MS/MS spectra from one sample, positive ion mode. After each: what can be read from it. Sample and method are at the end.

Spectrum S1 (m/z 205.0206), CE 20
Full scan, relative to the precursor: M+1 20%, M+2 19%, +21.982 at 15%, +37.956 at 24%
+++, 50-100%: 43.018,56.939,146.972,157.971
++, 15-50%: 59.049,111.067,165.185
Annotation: Fragments with one fitting formula: 43.018 C2H3O+. No formula scored well. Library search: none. RT 28.4 min.

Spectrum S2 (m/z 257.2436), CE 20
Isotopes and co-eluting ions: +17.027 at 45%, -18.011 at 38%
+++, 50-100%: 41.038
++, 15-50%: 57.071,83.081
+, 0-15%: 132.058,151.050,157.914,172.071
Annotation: Fragments with one fitting formula: 57.071 C4H9+, 41.038 C3H5+. Candidate ion formulas, none certain: C16H33O2+ (score 0.30, explains 60%). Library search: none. RT 28.5 min.

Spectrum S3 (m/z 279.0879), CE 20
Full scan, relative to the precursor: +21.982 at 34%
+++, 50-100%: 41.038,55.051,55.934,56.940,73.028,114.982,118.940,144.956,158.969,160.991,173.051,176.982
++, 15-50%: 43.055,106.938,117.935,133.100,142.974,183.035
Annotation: Fragments with one fitting formula: 73.028 C3H5O2+, 43.055 C3H7+, 41.038 C3H5+. No formula scored well. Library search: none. RT 28.5 min.

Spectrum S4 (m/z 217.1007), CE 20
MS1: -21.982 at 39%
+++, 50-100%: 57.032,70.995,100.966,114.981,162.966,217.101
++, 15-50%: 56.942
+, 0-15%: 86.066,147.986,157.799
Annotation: Likely inorganic or metal-containing ion. This scan alone may not settle the call. RT 28.5 min.

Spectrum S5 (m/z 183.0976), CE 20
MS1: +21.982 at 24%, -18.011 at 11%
+++, 50-100%: 43.017 [C2H3O+ loss of C4H8N6]
+, 0-15%: 55.952,93.923,158.005,171.890
Annotation: Best ion formula, uncertain: C6H11N6O+. RT 28.7 min.
Chance of each structure for C6H10N6O [M+H]+: dacarbazine, CN(C)N=Nc1[nH]cnc1C(N)=O (43%); not listed (57%)

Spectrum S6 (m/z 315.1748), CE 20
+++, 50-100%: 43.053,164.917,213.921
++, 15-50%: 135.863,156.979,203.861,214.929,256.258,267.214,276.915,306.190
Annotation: Tentatively Octyl beta-D-glucopyranoside, CCCCCCCCOC1OC(CO)C(O)C(O)C1O or a related isomer (C14H28O6, [M+Na]+). Much of the strong signal is not assigned to this ion. RT 28.9 min.

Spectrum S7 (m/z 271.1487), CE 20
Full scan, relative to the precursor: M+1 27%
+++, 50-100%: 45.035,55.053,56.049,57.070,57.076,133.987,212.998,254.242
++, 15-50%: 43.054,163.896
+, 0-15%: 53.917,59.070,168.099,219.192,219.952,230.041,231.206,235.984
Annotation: Fragments with one fitting formula: 57.070 C4H9+, 56.049 C3H6N+, 55.053 C4H7+, 43.054 C3H7+. No formula scored well. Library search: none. RT 28.9 min.

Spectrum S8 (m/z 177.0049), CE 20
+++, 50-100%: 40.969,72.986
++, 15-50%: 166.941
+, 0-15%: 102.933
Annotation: Likely inorganic or metal-containing ion. The spectrum may be mixed. RT 29.0 min.

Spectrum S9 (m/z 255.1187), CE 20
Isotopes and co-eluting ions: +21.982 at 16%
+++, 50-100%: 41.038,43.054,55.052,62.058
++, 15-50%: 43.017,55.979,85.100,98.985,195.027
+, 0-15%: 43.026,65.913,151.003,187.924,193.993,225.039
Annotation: Fragments with one fitting formula: 85.100 C6H13+, 62.058 C2H8NO+, 55.052 C4H7+, 43.054 C3H7+, 43.017 C2H3O+, 41.038 C3H5+. No formula scored well. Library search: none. RT 29.1 min.

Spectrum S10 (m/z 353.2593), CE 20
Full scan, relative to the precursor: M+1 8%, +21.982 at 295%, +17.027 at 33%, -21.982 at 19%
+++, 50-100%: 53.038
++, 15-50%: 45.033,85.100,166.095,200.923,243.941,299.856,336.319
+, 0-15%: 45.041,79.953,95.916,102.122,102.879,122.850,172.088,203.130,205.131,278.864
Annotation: Fragments with one fitting formula: 85.100 C6H13+, 45.033 C2H5O+. No formula scored well. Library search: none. RT 29.1 min.

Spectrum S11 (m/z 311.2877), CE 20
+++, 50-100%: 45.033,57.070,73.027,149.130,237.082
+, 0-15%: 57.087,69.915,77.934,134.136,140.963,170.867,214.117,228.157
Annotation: Fragments with one fitting formula: 73.027 C3H5O2+, 57.070 C4H9+, 45.033 C2H5O+. No formula scored well. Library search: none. The spectrum may be mixed. RT 29.3 min.

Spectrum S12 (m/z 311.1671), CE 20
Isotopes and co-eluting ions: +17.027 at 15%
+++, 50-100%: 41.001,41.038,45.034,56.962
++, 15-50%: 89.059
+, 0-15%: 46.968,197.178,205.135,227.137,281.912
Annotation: Fragments with one fitting formula: 89.059 C4H9O2+, 45.034 C2H5O+, 41.038 C3H5+, 41.001 C2HO+. No formula scored well. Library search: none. RT 29.3 min.

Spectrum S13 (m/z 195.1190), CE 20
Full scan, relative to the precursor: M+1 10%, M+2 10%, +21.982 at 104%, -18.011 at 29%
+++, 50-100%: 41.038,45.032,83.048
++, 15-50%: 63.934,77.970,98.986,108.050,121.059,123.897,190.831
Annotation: Fragments with one fitting formula: 41.038 C3H5+. No formula scored well. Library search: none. RT 29.4 min.

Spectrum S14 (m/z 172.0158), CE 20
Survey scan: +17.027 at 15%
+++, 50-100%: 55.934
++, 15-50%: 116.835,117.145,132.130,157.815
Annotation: Likely inorganic or metal-containing ion. RT 29.4 min.

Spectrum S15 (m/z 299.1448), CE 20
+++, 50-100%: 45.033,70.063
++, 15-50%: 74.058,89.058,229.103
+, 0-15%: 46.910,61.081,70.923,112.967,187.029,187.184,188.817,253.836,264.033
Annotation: Fragments with one fitting formula: 89.058 C4H9O2+, 74.058 C3H8NO+, 45.033 C2H5O+. No formula scored well. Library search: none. RT 29.5 min.

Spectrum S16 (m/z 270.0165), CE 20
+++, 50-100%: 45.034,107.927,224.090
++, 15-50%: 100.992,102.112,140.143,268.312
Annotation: Fragments with one fitting formula: 45.034 C2H5O+. No formula scored well. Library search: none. The spectrum may be mixed. RT 29.6 min.

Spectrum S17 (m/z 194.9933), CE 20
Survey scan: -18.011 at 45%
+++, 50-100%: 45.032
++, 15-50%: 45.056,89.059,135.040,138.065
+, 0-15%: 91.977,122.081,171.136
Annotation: Fragments with one fitting formula: 45.032 C2H5O+. No formula scored well. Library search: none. RT 29.7 min.

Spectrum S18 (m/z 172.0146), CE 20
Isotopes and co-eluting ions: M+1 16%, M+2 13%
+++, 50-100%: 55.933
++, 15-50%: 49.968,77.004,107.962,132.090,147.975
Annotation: Likely inorganic or metal-containing ion. RT 29.8 min.

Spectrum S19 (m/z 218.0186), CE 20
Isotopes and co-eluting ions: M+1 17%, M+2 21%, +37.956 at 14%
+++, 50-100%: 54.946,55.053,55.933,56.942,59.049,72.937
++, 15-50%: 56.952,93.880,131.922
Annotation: Likely inorganic or metal-containing ion. RT 29.9 min.

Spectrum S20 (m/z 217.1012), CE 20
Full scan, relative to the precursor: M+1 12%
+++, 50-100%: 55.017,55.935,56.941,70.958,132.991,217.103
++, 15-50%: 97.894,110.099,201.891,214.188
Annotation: Likely inorganic or metal-containing ion. This scan alone may not settle the call. RT 30.0 min.

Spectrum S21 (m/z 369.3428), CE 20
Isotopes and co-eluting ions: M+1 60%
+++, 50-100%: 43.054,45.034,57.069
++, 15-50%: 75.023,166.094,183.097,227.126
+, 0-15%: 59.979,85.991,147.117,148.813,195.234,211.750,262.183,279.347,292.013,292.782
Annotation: Fragments with one fitting formula: 57.069 C4H9+, 45.034 C2H5O+, 43.054 C3H7+. No formula scored well. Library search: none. RT 30.0 min.

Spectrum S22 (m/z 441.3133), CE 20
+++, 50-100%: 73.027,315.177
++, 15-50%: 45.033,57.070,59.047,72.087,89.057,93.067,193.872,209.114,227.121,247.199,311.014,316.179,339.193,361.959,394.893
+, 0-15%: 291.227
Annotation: Fragments with one fitting formula: 73.027 C3H5O2+, 59.047 C3H7O+, 57.070 C4H9+, 45.033 C2H5O+. No formula scored well. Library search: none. RT 30.0 min.

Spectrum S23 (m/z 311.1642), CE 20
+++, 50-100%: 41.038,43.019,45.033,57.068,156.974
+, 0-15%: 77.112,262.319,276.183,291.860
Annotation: Fragments with one fitting formula: 57.068 C4H9+, 45.033 C2H5O+, 43.019 C2H3O+, 41.038 C3H5+. No formula scored well. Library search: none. The spectrum may be mixed. RT 30.0 min.

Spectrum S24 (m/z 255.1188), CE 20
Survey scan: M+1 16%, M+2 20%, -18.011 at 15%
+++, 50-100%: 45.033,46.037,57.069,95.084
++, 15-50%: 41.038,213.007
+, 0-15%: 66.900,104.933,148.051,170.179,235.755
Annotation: Fragments with one fitting formula: 57.069 C4H9+, 45.033 C2H5O+, 41.038 C3H5+. No formula scored well. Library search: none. RT 30.0 min.

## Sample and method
Sample origin: Homo sapiens
Instrument: Bruker TIMS tof MS
Preparation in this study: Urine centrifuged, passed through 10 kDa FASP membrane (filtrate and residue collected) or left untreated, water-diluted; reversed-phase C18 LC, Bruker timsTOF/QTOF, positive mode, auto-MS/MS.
Extract: FASP filtrate
Material: urine
Run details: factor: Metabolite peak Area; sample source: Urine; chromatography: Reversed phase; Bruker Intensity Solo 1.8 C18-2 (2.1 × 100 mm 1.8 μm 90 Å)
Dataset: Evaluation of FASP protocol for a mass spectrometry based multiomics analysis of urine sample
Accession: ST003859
